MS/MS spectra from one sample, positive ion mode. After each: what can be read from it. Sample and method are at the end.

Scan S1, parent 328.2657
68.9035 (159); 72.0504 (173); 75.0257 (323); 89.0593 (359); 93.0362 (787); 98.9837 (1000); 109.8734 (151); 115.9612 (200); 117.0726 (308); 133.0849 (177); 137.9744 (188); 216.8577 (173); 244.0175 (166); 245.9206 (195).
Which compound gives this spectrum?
Formula: undetermined. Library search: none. The spectrum may be mixed. Retention 774 s. Collision energy 35.

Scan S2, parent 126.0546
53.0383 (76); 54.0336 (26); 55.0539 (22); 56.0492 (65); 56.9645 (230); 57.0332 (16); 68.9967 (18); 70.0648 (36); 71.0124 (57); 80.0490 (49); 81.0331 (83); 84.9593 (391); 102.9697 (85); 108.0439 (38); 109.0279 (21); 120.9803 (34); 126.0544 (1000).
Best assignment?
Ion C6H8NO2+, likely [M+H]+ of C6H7NO2; structure open. Retention 774 s. Collision energy 35.

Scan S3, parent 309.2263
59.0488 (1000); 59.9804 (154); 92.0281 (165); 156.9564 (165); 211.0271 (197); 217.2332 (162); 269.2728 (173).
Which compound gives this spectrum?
Composition C15H33O6+; not identified further. This scan alone may not settle the call. Much of the strong signal is not assigned to this ion. Retention 775 s. Collision energy 35.

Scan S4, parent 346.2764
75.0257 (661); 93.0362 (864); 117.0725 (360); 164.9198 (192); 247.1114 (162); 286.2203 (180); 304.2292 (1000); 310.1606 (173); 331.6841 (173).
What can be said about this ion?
Precursor loses C3H6 to 304.2292. Tentative formulas, best first: C19H40NO2S+ (score 0.26, explains 61%). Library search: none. Retention 775 s. Collision energy 35.

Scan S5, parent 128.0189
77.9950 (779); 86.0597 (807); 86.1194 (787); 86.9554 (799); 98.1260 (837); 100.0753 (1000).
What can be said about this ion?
Probably not a sample metabolite as such: magnesium adduct ion, MgC3H6NO3+. This scan alone may not settle the call. Retention 775 s. Collision energy 35.

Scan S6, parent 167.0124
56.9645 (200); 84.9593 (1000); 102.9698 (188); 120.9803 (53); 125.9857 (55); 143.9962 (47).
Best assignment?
Reads as inorganic or metal-containing ion. Retention 776 s. Collision energy 35.

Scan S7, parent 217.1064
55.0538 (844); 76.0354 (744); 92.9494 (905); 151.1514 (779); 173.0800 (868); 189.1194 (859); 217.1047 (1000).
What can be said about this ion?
Best ion formula, uncertain: C10H17O5+. This scan alone may not settle the call. Much of the strong signal is not assigned to this ion. Retention 776 s. Collision energy 35.

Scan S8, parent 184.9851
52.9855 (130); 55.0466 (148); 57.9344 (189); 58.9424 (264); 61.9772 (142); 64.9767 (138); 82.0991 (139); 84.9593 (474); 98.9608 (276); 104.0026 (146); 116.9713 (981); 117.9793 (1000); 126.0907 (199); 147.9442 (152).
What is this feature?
Reads as inorganic or metal-containing ion. Retention 776 s. Collision energy 35.

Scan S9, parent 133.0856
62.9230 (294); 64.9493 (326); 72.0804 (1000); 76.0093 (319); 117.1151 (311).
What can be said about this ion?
Composition C6H13O3+; not identified further. This scan alone may not settle the call. Much of the strong signal is not assigned to this ion. Retention 776 s. Collision energy 35.

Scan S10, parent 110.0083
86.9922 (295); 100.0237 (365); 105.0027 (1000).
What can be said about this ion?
Probably not a sample metabolite as such: magnesium adduct ion, MgC3H4NO2+. Retention 776 s. Collision energy 35.

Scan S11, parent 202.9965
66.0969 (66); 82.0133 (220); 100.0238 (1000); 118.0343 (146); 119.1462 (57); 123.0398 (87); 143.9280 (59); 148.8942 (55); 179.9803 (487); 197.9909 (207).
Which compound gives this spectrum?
Probably not a sample metabolite as such: magnesium adduct ion, MgC4H7N2O4S+. Retention 776 s. Collision energy 35.

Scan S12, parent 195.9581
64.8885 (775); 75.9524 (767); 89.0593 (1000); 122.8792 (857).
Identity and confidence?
Reads as inorganic or metal-containing ion. The spectrum may be mixed. Retention 776 s. Collision energy 35.

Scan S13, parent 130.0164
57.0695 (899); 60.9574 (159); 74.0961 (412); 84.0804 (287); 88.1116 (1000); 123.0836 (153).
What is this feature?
Formula: undetermined. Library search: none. The spectrum may be mixed. Retention 776 s. Collision energy 35.

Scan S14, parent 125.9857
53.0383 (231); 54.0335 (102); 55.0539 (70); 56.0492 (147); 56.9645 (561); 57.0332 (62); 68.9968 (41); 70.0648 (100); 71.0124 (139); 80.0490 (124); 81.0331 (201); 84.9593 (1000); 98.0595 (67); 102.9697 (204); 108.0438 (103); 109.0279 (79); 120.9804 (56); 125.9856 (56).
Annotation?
Probably not a sample metabolite as such: calcium adduct ion, CaC3H4NO2+. The spectrum may be mixed. Retention 777 s. Collision energy 35.

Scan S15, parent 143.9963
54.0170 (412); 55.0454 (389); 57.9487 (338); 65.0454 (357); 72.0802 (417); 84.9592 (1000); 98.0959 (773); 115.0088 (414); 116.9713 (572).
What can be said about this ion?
Reads as inorganic or metal-containing ion. This scan alone may not settle the call. Retention 777 s. Collision energy 35.

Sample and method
Organism or sample type: Homo sapiens
Acquired on: Obitrap ID-X Tribrid
This injection: material: tibial bone; time: 790 days post-mortem; decomposition stage: Skeletonised; clinical group: deceased body donor; method: HILIC, positive ESI, metabolomics
Title: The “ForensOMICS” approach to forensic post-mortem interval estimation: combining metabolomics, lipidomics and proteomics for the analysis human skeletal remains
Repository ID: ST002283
